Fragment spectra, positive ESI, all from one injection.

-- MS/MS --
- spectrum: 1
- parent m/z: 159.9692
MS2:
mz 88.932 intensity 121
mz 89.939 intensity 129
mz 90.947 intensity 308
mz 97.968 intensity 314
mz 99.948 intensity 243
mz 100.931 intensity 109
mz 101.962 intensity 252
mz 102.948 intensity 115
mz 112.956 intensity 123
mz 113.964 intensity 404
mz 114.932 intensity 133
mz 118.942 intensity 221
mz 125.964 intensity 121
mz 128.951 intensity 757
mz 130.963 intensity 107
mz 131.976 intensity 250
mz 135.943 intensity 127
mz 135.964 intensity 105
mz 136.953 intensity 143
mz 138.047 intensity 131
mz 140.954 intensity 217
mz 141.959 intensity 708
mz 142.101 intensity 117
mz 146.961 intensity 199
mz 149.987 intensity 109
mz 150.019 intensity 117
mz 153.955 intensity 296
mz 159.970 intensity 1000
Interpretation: Reads as inorganic or metal-containing ion. A better scan would help confirm this. (p = 0.78). It comes off at 10.0 min.

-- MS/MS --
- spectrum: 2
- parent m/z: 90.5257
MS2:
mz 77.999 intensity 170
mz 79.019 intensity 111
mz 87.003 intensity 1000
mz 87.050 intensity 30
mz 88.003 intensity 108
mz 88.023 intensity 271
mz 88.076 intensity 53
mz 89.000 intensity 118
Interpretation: No confident match or formula. It comes off at 10.0 min.

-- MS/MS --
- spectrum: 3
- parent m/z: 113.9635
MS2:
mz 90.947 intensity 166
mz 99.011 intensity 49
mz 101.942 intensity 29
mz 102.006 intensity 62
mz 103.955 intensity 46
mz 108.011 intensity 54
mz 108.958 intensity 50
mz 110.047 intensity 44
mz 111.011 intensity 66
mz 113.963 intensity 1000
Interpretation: Reads as inorganic or metal-containing ion. A better scan would help confirm this. (p = 0.77). It comes off at 10.0 min.

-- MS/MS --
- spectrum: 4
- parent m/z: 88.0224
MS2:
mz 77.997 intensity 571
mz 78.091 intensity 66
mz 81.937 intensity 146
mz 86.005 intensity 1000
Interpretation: The ion is C3H6NS+. A better scan would help confirm this. It comes off at 10.0 min.

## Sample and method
Source: Homo sapiens
Instrument: maXis
Time: week 6
Treatment: common beauty products applied
Method: C18 positive ESI, maXis Q-TOF
Material: skin swab, Armpit
Clinical group: healthy
Project: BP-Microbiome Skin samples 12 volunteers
